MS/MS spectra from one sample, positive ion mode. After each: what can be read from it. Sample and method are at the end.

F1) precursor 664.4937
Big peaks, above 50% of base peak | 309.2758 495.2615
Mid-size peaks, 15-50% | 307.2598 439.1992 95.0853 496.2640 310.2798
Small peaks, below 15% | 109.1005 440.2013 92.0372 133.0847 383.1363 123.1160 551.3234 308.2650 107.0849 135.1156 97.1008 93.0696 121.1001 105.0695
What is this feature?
The ion is C35H70NO10+. A better scan would help confirm this. Some main peaks are unassigned, so the spectrum may be mixed. Observed at 21.0 min.

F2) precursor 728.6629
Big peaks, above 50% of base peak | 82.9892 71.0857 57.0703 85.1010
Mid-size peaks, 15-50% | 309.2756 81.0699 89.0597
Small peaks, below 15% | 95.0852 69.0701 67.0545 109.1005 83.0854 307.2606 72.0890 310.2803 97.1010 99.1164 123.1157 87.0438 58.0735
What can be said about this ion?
Low-mass fragments fit 123.1157 C9H15+, 109.1005 C8H13+, 99.1164 C7H15+, 97.1010 C7H13+, 95.0852 C7H11+, 89.0597 C4H9O2+, 85.1010 C6H13+, 83.0854 C6H11+, 81.0699 C6H9+, 71.0857 C5H11+, 69.0701 C5H9+, 67.0545 C5H7+. Observed at 21.1 min.

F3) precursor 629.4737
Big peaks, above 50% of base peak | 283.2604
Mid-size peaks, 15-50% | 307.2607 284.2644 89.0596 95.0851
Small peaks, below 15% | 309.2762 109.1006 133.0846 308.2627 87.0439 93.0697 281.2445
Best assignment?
Candidate ion formulas, none certain: C39H65O6+ (score 0.68, explains 71%). The first would be C39H64O6 as [M+H]+. Under C39H65O6+: assigned ions: 309.2762 C20H37O2+, 307.2607 C20H35O2+, 283.2604 C18H35O2+, 109.1006 C8H13+, 95.0851 C7H11+. Observed at 21.1 min.

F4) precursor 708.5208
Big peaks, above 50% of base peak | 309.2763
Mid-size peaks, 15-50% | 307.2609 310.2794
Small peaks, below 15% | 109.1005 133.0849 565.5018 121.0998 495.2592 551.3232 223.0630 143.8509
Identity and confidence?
Ion formula probably C37H74NO11+. (p = 0.66). Observed at 21.1 min.
Structure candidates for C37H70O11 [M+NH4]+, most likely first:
CCCCCCCCC=CCCCCCCCC(=O)OCCOCCOCCOCCOCCOCCOCCOCCC(=O)OCC (in silico): 0.14
other: 0.86
Fragment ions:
109.1005 C8H13+
121.0998 C9H13+
307.2609 C20H35O2+
309.2763 C20H37O2+

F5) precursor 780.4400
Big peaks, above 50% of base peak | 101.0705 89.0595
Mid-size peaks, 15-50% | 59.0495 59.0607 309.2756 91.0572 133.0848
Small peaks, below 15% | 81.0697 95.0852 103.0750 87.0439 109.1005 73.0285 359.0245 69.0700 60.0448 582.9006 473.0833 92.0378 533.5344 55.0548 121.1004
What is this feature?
Low-mass fragments fit 109.1005 C8H13+, 103.0750 C5H11O2+, 101.0705 C4H9N2O+, 95.0852 C7H11+, 89.0595 C4H9O2+, 87.0439 C4H7O2+, 81.0697 C6H9+, 73.0285 C3H5O2+, 69.0700 C5H9+, 59.0607 C2H7N2+. Observed at 21.1 min.

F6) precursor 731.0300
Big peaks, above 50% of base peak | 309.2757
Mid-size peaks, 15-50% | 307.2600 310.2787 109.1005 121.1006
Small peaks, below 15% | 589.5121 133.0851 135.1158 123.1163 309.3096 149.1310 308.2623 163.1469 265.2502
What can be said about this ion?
Low-mass fragments fit 135.1158 C10H15+, 133.0851 C6H13O3+, 123.1163 C9H15+, 121.1006 C9H13+, 109.1005 C8H13+. Observed at 21.1 min.

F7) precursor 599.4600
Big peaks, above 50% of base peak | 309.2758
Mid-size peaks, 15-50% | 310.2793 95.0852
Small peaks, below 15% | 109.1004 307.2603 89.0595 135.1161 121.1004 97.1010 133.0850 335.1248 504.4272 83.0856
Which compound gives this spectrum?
Low-mass fragments fit 135.1161 C10H15+, 121.1004 C9H13+, 109.1004 C8H13+, 97.1010 C7H13+, 95.0852 C7H11+, 89.0595 C4H9O2+. Candidate ion formulas, none certain: C38H63O5+ (score 0.15, explains 80%); C36H64NaO5+ (score 0.09, explains 84%). Observed at 21.1 min.

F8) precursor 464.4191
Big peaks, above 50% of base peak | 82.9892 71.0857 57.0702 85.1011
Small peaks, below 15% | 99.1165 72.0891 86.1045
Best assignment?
Ion formula probably C26H59NO3P+. Another ion of the same compound would help confirm this. (p = 0.84). Observed at 21.1 min.
Fragment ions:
57.0702 C4H9+
71.0857 C5H11+
82.9892 H4O3P+
85.1011 C6H13+
99.1165 C7H15+

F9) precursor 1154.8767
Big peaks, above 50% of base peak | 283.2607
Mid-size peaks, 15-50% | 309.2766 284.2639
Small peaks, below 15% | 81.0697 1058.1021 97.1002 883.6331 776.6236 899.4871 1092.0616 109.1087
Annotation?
Low-mass fragments fit 97.1002 C7H13+, 81.0697 C6H9+. Observed at 21.2 min.

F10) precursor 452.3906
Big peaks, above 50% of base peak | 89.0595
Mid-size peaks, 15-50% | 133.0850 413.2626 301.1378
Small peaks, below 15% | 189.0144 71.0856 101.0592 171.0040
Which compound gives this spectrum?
Ion formula probably C24H54NO6+. (p = 0.60). Observed at 21.2 min.
Structure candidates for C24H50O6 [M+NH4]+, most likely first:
CCCCCCCCCCCCCCOCCOCCOCCOCCOCCO: 0.20
other: 0.80

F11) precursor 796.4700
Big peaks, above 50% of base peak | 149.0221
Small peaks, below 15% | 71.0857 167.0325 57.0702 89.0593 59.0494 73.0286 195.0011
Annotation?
Low-mass fragments fit 89.0593 C4H9O2+, 71.0857 C5H11+, 59.0494 C3H7O+. Observed at 21.3 min.

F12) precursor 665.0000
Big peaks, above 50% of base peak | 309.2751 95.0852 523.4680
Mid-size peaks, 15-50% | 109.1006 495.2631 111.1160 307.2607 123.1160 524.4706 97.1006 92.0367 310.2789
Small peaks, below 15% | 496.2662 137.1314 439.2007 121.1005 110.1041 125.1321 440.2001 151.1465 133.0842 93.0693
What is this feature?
Low-mass fragments fit 137.1314 C10H17+, 125.1321 C9H17+, 123.1160 C9H15+, 121.1005 C9H13+, 111.1160 C8H15+, 109.1006 C8H13+, 97.1006 C7H13+, 95.0852 C7H11+, 93.0693 C7H9+. Observed at 21.3 min.

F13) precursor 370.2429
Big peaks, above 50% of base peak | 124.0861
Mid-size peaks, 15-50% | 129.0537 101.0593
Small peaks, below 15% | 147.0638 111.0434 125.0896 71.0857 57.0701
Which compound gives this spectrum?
Low-mass fragments fit 129.0537 C6H9O3+, 124.0861 C6H10N3+, 111.0434 C6H7O2+, 101.0593 C5H9O2+, 71.0857 C5H11+. Candidate ion formulas, none certain: C17H32N5O4+ (score 0.10, explains 84%). Observed at 21.3 min.

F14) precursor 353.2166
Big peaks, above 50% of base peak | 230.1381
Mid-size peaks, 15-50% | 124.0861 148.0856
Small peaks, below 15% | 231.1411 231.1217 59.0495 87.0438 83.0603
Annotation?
Likely magnesium adduct ion: MgC13H35N3O4S+. A better scan would help confirm this. (p = 0.67). Observed at 21.3 min.

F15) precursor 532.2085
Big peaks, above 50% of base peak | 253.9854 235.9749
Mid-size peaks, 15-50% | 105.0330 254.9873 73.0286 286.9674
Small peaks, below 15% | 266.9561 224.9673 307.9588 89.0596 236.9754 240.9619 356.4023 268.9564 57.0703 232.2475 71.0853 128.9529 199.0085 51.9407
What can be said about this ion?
Low-mass fragments fit 89.0596 C4H9O2+, 73.0286 C3H5O2+, 71.0853 C5H11+. Observed at 21.4 min.

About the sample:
Source: Theonella swinhoei
MS platform: Q Exactive
Strain: yellow chemotype
Title: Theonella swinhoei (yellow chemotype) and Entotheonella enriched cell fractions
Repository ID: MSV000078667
